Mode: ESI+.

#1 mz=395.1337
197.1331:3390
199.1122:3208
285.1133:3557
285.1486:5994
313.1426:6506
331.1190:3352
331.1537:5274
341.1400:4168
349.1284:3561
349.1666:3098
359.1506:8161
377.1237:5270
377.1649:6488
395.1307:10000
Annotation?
Mass differences fit H2O to 377.1237, CH2O2 to 349.1284, CH2O2 + H2O to 331.1190. Formula: undetermined. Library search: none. Retention time: 4.8 min.

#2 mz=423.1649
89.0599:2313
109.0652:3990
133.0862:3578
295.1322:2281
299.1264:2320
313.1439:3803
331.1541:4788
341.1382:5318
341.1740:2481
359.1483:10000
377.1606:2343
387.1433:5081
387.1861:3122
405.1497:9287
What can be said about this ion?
Mass differences fit 2 H2O to 387.1433, CH2O2 to 377.1606, CH2O2 + H2O to 359.1483. Low-mass fragments fit 133.0862 C6H13O3+, 109.0652 C7H9O+, 89.0599 C4H9O2+. Formula: undetermined. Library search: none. Retention time: 5.3 min.

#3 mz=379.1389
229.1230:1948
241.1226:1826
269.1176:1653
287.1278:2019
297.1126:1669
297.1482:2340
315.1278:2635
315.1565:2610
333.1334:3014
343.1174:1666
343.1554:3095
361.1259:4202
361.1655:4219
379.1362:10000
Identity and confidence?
Mass differences fit 2 H2O to 343.1174, CH2O2 to 333.1334. Formula: undetermined. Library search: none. Retention time: 5.1 min.

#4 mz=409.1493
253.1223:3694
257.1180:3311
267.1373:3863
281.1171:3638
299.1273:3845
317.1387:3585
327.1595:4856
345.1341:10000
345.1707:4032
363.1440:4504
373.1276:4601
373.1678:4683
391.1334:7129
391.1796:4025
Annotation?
[M+H]+ of C20H24O9; a weak lead is Eurycomanone, C=C1C(O)C2(O)OCC34C(CC5C(C)=CC(=O)C(O)C5(C)C23)OC(=O)C(O)C14O or something close to it. Confidence 0.55. Retention time: 5.0 min.
Annotated peaks: 253.1223 = C17H17O2+; 257.1180 = C16H17O3+; 281.1171 = C18H17O3+; 299.1273 = C18H19O4+; 317.1387 = C18H21O5+ (C2H4O4 lost); 345.1341 = C19H21O6+ (CH2O2 + H2O lost); 363.1440 = C19H23O7+ (CH2O2 lost); 373.1276 = C20H21O7+ (2 H2O lost)
Candidates for C20H24O9 [M+H]+, with the chance of each: 0.15 Eurycomanone, C=C1C(O)C2(O)OCC34C(CC5C(C)=CC(=O)C(O)C5(C)C23)OC(=O)C(O)C14O; 0.07 CC1C(=O)OC2C(O)C34C5CC(C(C)(C)C)C36CC(=O)OC6OC4(C(=O)O5)C12O; 0.04 CC1=CC(=O)C(O)C2(C)C1CC1OC(=O)C(O)C3(O)C(C)C4(O)C(=O)OCC13C42; 0.74 something else

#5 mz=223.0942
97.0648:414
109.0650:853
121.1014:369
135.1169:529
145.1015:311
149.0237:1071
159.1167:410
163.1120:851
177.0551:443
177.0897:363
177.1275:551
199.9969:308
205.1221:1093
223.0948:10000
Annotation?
Best ion formula, uncertain: C10H16NaO4+. Retention time: 4.4 min.

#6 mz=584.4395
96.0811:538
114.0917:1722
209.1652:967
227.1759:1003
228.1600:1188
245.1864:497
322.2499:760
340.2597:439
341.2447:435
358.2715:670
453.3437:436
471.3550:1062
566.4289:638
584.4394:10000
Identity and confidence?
[M+H]+ of C30H57N5O6, probably NCCCCCC(=O)NCCCCCC(=O)NCCCCCC(=O)NCCCCCC(=O)NCCCCCC(=O)O. Likely class: Fatty Acyls. Confidence 0.80. Retention time: 4.4 min.
Annotated peaks: 96.0811 = C6H10N+; 114.0917 = C6H12NO+ from *C(=O)CCCCCN; 209.1652 = C12H21N2O+; 227.1759 = C12H23N2O2+ from *C(=O)CCCCCNC(=O)CCCCCN; 228.1600 = C12H22NO3+ from *CCCCCC(=O)NCCCCCC(=O)O; 245.1864 = C12H25N2O3+ from *NCCCCCC(=O)NCCCCCC(=O)O; 322.2499 = C18H32N3O2+; 340.2597 = C18H34N3O3+ from *C(=O)CCCCCNC(=O)CCCCCNC(=O)CCCCCN; 341.2447 = C18H33N2O4+ from *CCCCCC(=O)NCCCCCC(=O)NCCCCCC(=O)O; 358.2715 = C18H36N3O4+ from *NCCCCCC(=O)NCCCCCC(=O)NCCCCCC(=O)O; 453.3437 = C24H45N4O4+ from *C(=O)CCCCCNC(=O)CCCCCNC(=O)CCCCCNC(=O)CCCCCN; 471.3550 = C24H47N4O5+ from *NCCCCCC(=O)NCCCCCC(=O)NCCCCCC(=O)NCCCCCC(=O)O; 566.4289 = C30H56N5O5+ (H2O lost); 584.4394 = precursor
Candidates for C30H57N5O6 [M+H]+, with the chance of each: 0.80 NCCCCCC(=O)NCCCCCC(=O)NCCCCCC(=O)NCCCCCC(=O)NCCCCCC(=O)O; 0.20 something else

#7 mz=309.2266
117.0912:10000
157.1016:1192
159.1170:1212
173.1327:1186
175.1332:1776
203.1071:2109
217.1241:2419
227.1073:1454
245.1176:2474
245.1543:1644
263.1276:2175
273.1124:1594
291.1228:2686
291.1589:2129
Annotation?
C15H33O6+; most likely C15H32O6 as [M+H]+. No structure assigned. Retention time: 5.4 min.

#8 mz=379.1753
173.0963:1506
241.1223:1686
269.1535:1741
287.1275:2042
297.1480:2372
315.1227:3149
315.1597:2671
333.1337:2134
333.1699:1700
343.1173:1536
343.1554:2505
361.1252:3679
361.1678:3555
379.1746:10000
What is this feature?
C20H27O7+; most likely C20H26O7 as [M+H]+. No structure assigned. Confidence 0.90. Retention time: 5.3 min.
Annotated peaks: 173.0963 = C12H13O+; 241.1223 = C16H17O2+; 269.1535 = C18H21O2+; 287.1275 = C17H19O4+ (C3H8O3 lost); 297.1480 = C19H21O3+ (CH6O4 lost); 315.1227 = C18H19O5+ (C2H8O2 lost); 315.1597 = C19H23O4+ (CH2O2 + H2O lost); 333.1337 = C18H21O6+ (C2H6O lost); 333.1699 = C19H25O5+ (CH2O2 lost); 343.1554 = C20H23O5+ (2 H2O lost); 379.1746 = precursor

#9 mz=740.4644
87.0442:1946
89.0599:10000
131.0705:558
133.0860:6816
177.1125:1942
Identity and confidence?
[M+NH4]+ of C32H66O17, probably HO-PEG16-OH, OCCOCCOCCOCCOCCOCCOCCOCCOCCOCCOCCOCCOCCOCCOCCOCCO. Likely class: Organooxygen compounds. Confidence 0.83. Retention time: 5.0 min.
Annotated peaks: 87.0442 = C4H7O2+; 89.0599 = C4H9O2+ from *CCOCCO; 131.0705 = C6H11O3+; 133.0860 = C6H13O3+ from *CCOCCOCCO; 177.1125 = C8H17O4+ from *CCOCCOCCOCCO
Candidates for C32H66O17 [M+NH4]+, with the chance of each: 0.83 HO-PEG16-OH, OCCOCCOCCOCCOCCOCCOCCOCCOCCOCCOCCOCCOCCOCCOCCOCCO; 0.17 something else

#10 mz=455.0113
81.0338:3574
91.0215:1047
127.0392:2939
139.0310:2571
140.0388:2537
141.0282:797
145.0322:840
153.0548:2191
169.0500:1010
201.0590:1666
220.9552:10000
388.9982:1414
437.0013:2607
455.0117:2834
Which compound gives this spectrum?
Mass differences fit H2O to 437.0013. Low-mass fragments fit 169.0500 C8H9O4+, 153.0548 C8H9O3+, 127.0392 C6H7O3+, 81.0338 C5H5O+. Formula: undetermined. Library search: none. Retention time: 5.4 min.

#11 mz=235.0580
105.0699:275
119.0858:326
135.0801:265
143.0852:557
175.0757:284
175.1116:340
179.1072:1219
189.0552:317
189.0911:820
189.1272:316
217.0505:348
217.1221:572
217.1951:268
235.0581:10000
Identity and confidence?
The ion is C10H12NaO5+. Another ion of the same compound would help confirm this. Retention time: 4.7 min.

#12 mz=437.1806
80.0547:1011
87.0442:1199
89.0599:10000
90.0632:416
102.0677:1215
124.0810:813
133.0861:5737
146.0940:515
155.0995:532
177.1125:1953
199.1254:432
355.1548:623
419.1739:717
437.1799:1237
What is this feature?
Best ion formula, uncertain: C22H29O9+. Confidence 0.65. Retention time: 5.3 min.
Annotated peaks: 87.0442 = C4H7O2+; 89.0599 = C4H9O2+; 133.0861 = C6H13O3+; 177.1125 = C8H17O4+; 355.1548 = C21H23O5+ (CH6O4 lost); 437.1799 = precursor

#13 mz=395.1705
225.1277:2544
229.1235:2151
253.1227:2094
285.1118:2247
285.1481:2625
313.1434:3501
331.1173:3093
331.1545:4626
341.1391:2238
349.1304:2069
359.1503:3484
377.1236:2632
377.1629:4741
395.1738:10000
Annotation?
Mass differences fit 2 H2O to 359.1503, 3 H2O to 341.1391, CH2O2 + H2O to 331.1545. Formula: undetermined. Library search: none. Retention time: 4.8 min.

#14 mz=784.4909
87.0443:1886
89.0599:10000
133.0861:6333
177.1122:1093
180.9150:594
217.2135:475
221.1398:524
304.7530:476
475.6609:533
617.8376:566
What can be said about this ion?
[M+NH4]+ of C34H70O18, probably HO-PEG17-OH, OCCOCCOCCOCCOCCOCCOCCOCCOCCOCCOCCOCCOCCOCCOCCOCCOCCO. Likely class: Organooxygen compounds. Confidence 0.86. Retention time: 5.1 min.
Annotated peaks: 87.0443 = C4H7O2+; 89.0599 = C4H9O2+ from *CCOCCO; 133.0861 = C6H13O3+ from *CCOCCOCCO; 177.1122 = C8H17O4+ from *CCOCCOCCOCCO
Candidates for C34H70O18 [M+NH4]+, with the chance of each: 0.86 HO-PEG17-OH, OCCOCCOCCOCCOCCOCCOCCOCCOCCOCCOCCOCCOCCOCCOCCOCCOCCO; 0.14 something else

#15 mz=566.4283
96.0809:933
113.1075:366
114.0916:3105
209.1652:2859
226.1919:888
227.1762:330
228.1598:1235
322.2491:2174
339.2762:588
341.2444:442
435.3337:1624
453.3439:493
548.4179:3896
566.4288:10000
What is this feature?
Tentatively O=C1CCCCCNC(=O)CCCCCNC(=O)CCCCCNC(=O)CCCCCNC(=O)CCCCCN1 (C30H55N5O5, [M+H]+). Confidence 0.58. Retention time: 4.9 min.
Annotated peaks: 96.0809 = C6H10N+; 113.1075 = C6H13N2+; 114.0916 = C6H12NO+; 209.1652 = C12H21N2O+; 226.1919 = C12H24N3O+; 227.1762 = C12H23N2O2+; 228.1598 = C12H22NO3+; 322.2491 = C18H32N3O2+; 339.2762 = C18H35N4O2+; 341.2444 = C18H33N2O4+; 435.3337 = C24H43N4O3+; 453.3439 = C24H45N4O4+; 548.4179 = C30H54N5O4+ (H2O lost); 566.4288 = precursor
Candidates for C30H55N5O5 [M+H]+, with the chance of each: 0.58 O=C1CCCCCNC(=O)CCCCCNC(=O)CCCCCNC(=O)CCCCCNC(=O)CCCCCN1; 0.42 something else

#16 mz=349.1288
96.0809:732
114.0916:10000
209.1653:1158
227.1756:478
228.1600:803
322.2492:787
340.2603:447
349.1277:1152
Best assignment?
The ion is C18H21O7+. A better scan would help confirm this. Some main peaks are unassigned, so the spectrum may be mixed. Retention time: 4.7 min.

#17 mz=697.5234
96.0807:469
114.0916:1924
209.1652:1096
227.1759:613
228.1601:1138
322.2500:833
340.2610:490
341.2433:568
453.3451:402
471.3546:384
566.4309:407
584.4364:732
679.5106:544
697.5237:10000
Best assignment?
[M+H]+ of C36H68N6O7, probably NCCCCCC(=O)NCCCCCC(=O)NCCCCCC(=O)NCCCCCC(=O)NCCCCCC(=O)NCCCCCC(=O)O. Confidence 0.79. Retention time: 4.7 min.
Annotated peaks: 96.0807 = C6H10N+; 114.0916 = C6H12NO+ from *C(=O)CCCCCN; 209.1652 = C12H21N2O+; 227.1759 = C12H23N2O2+ from *C(=O)CCCCCNC(=O)CCCCCN; 228.1601 = C12H22NO3+ from *CCCCCC(=O)NCCCCCC(=O)O; 322.2500 = C18H32N3O2+; 340.2610 = C18H34N3O3+ from *C(=O)CCCCCNC(=O)CCCCCNC(=O)CCCCCN; 341.2433 = C18H33N2O4+ from *CCCCCC(=O)NCCCCCC(=O)NCCCCCC(=O)O; 453.3451 = C24H45N4O4+ from *C(=O)CCCCCNC(=O)CCCCCNC(=O)CCCCCNC(=O)CCCCCN; 471.3546 = C24H47N4O5+ from *NCCCCCC(=O)NCCCCCC(=O)NCCCCCC(=O)NCCCCCC(=O)O; 679.5106 = C36H67N6O6+ (H2O lost); 697.5237 = precursor
Candidates for C36H68N6O7 [M+H]+, with the chance of each: 0.79 NCCCCCC(=O)NCCCCCC(=O)NCCCCCC(=O)NCCCCCC(=O)NCCCCCC(=O)NCCCCCC(=O)O; 0.21 something else

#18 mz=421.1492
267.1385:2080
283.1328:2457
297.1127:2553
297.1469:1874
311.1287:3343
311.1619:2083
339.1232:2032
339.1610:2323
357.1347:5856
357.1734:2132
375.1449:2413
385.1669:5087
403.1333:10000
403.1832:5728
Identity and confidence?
Mass differences fit CH2O2 to 375.1449, CH2O2 + H2O to 357.1347. Formula: undetermined. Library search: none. Retention time: 4.7 min.

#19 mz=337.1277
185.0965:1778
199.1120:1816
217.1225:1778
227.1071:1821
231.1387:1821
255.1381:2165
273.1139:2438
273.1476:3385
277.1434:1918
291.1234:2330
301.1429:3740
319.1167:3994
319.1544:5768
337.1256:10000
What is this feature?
Mass differences fit H2O to 319.1167, CH2O2 to 291.1234. Formula: undetermined. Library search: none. Retention time: 5.2 min.

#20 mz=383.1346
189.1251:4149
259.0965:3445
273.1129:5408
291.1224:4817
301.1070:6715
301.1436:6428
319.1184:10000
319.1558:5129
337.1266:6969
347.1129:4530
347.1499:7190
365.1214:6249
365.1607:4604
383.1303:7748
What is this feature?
Best ion formula, uncertain: C18H23O9+. Confidence 0.81. Retention time: 4.4 min.
Annotated peaks: 259.0965 = C15H15O4+; 273.1129 = C16H17O4+; 291.1224 = C16H19O5+ (C2H4O4 lost); 301.1070 = C17H17O5+ (CH6O4 lost); 319.1184 = C17H19O6+ (CH2O2 + H2O lost); 347.1129 = C18H19O7+ (2 H2O lost); 383.1303 = precursor

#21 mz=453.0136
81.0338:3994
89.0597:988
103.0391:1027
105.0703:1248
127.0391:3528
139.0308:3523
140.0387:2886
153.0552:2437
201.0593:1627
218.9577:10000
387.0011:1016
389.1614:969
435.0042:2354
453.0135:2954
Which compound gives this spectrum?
Mass differences fit H2O to 435.0042. Low-mass fragments fit 153.0552 C8H9O3+, 127.0391 C6H7O3+, 105.0703 C8H9+, 103.0391 C4H7O3+, 89.0597 C4H9O2+, 81.0338 C5H5O+. Formula: undetermined. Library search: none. Retention time: 5.4 min.

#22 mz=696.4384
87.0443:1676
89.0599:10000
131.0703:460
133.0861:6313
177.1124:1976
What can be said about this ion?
[M+NH4]+ of C30H62O16, probably HO-PEG15-OH, OCCOCCOCCOCCOCCOCCOCCOCCOCCOCCOCCOCCOCCOCCOCCO. Likely class: Organooxygen compounds. Confidence 0.89. Retention time: 4.9 min.
Annotated peaks: 87.0443 = C4H7O2+; 89.0599 = C4H9O2+ from *CCOCCO; 131.0703 = C6H11O3+; 133.0861 = C6H13O3+ from *CCOCCOCCO; 177.1124 = C8H17O4+ from *CCOCCOCCOCCO
Candidates for C30H62O16 [M+NH4]+, with the chance of each: 0.89 HO-PEG15-OH, OCCOCCOCCOCCOCCOCCOCCOCCOCCOCCOCCOCCOCCOCCOCCO; 0.11 something else

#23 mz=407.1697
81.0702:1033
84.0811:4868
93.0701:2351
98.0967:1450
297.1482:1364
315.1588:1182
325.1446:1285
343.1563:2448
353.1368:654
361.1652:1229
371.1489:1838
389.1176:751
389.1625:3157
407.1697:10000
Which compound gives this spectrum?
Mass differences fit 2 H2O to 371.1489, CH2O2 to 361.1652. Low-mass fragments fit 98.0967 C6H12N+, 93.0701 C7H9+, 84.0811 C5H10N+, 81.0702 C6H9+. Formula: undetermined. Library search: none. Retention time: 5.3 min.

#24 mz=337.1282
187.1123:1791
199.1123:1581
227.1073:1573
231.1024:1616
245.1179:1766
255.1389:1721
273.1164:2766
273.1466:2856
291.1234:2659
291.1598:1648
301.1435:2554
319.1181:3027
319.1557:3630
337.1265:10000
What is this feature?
Mass differences fit H2O to 319.1181, CH2O2 to 291.1234. Formula: undetermined. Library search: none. Retention time: 4.9 min.

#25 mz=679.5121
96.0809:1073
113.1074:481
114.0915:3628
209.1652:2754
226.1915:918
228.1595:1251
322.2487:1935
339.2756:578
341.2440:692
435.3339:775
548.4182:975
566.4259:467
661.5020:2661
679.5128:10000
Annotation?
Best ion formula, uncertain: C36H67N6O6+. Confidence 0.81. Retention time: 5.2 min.
Annotated peaks: 96.0809 = C6H10N+; 113.1074 = C6H13N2+; 114.0915 = C6H12NO+; 209.1652 = C12H21N2O+; 226.1915 = C12H24N3O+; 228.1595 = C12H22NO3+; 322.2487 = C18H32N3O2+; 339.2756 = C18H35N4O2+; 435.3339 = C24H43N4O3+; 548.4182 = C30H54N5O4+; 661.5020 = C36H65N6O5+ (H2O lost); 679.5128 = precursor

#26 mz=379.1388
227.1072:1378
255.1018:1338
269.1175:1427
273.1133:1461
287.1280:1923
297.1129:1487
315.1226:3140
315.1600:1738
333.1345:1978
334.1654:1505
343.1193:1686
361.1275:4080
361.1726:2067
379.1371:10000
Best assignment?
Mass differences fit H2O to 361.1275, CH2O2 to 333.1345, CH2O2 + H2O to 315.1226. Formula: undetermined. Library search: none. Retention time: 4.6 min.

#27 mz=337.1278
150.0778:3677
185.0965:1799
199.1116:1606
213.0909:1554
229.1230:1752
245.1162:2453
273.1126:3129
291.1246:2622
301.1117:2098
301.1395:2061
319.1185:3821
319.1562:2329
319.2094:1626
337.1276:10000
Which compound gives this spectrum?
The ion is C17H21O7+. A better scan would help confirm this. Confidence 0.96. Retention time: 4.4 min.
Annotated peaks: 185.0965 = C13H13O+; 199.1116 = C14H15O+; 213.0909 = C14H13O2+; 229.1230 = C15H17O2+; 273.1126 = C16H17O4+ (CH2O2 + H2O lost); 319.1185 = C17H19O6+ (H2O lost); 337.1276 = precursor

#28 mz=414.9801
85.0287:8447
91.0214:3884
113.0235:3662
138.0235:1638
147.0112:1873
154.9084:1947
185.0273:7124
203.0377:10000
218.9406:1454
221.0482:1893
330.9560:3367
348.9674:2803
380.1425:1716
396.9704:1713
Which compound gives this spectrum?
Mass differences fit H2O to 396.9704. Low-mass fragments fit 113.0235 C5H5O3+, 85.0287 C4H5O2+. Formula: undetermined. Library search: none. Retention time: 4.5 min.

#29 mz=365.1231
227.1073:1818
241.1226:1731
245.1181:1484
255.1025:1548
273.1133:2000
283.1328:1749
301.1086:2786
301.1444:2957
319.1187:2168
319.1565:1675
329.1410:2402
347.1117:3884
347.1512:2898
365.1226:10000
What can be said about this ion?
Best ion formula, uncertain: C18H21O8+. Confidence 0.85. Retention time: 4.4 min.
Annotated peaks: 227.1073 = C15H15O2+; 241.1226 = C16H17O2+; 245.1181 = C15H17O3+; 255.1025 = C16H15O3+; 273.1133 = C16H17O4+ (C2H4O4 lost); 301.1086 = C17H17O5+ (CH2O2 + H2O lost); 319.1187 = C17H19O6+ (CH2O2 lost); 347.1117 = C18H19O7+ (H2O lost); 365.1226 = precursor

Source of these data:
Source given for the study: environmental samples
MS platform: Q-Exactive
Preparation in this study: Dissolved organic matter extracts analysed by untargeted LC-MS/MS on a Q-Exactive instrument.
Sample metadata: material: seawater dissolved organic matter extract; method: Q-Exactive LC-MS/MS
Data set: DOM Scripps Pier - 02162016
Accession: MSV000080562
